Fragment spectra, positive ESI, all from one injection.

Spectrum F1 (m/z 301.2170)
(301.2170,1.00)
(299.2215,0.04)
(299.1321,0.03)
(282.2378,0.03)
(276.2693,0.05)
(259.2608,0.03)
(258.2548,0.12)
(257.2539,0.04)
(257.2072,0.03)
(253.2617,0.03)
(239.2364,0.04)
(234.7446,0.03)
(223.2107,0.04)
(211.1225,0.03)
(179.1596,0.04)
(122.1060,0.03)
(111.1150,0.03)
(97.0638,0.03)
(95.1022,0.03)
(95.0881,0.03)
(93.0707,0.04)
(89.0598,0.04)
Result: Tentative composition C20H29O2+. Observed at 450 s.

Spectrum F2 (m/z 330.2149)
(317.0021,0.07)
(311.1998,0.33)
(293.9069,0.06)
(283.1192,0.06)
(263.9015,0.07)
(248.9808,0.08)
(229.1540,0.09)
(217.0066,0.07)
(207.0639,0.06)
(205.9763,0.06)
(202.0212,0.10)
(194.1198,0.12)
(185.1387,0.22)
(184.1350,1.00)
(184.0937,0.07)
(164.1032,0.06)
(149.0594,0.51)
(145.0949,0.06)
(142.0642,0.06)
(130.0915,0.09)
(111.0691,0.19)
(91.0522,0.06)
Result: No confident formula. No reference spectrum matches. Observed at 194 s.

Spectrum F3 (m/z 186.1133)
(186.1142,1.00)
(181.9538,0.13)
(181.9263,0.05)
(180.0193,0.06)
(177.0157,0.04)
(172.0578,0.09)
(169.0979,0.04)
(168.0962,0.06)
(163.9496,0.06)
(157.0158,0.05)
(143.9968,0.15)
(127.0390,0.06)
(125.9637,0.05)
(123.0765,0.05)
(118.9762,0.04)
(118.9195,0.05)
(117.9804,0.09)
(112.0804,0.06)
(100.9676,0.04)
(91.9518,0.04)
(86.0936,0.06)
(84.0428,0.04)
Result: Tentative composition C9H16NO3+. This scan alone may not settle the call. Observed at 38 s.

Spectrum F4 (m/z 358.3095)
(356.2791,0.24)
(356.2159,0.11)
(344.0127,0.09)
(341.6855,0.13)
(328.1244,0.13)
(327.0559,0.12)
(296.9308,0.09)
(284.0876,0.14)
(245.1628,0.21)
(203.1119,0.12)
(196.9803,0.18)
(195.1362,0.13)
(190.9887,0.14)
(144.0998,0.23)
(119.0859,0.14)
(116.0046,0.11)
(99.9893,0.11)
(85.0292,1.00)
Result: Small ions: 119.0859 C9H11+, 85.0292 C4H5O2+. No confident formula. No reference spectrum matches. Observed at 320 s.

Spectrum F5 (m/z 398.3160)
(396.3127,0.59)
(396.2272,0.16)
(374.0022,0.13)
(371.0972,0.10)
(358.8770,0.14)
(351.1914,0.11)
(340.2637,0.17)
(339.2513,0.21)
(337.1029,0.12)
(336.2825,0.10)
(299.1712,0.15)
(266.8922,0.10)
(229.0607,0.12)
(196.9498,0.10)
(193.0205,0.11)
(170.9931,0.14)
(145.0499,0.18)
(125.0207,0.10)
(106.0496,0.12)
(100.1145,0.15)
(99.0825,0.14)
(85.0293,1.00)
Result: Small ions: 106.0496 C3H8NO3+, 85.0293 C4H5O2+. No confident formula. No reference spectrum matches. Observed at 350 s.

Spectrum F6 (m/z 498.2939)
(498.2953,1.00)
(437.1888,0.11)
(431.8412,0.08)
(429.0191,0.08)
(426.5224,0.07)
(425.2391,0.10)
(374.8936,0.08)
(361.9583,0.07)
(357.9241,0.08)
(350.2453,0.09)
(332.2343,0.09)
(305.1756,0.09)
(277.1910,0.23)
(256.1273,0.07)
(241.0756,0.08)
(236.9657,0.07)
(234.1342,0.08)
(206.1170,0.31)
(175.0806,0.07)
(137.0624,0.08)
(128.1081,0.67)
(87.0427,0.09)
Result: Small ions: 128.1081 C7H14NO+. No confident formula. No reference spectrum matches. Observed at 163 s.

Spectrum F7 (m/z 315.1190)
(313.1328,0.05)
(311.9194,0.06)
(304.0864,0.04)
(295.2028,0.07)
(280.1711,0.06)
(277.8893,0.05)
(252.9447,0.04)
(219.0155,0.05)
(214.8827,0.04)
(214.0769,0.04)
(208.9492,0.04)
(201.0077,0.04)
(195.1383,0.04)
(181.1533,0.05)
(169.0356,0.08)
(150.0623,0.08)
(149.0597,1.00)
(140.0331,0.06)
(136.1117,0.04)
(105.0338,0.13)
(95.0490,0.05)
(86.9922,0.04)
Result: Ranked ion formulas (unconfirmed): C13H19N2O7+, score 0.17. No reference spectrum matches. Observed at 38 s.

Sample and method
Organism or sample type: Homo sapiens
Mass spectrometer: impact
Sample metadata: time: day 2; material: feces; method: C18 reverse phase, ESI positive, Maxis Impact HD; clinical group: healthy; extract: ethanol-water (9:1)
Title: Malawi Legume Study
Tags: Stool, metabolomics
Accession: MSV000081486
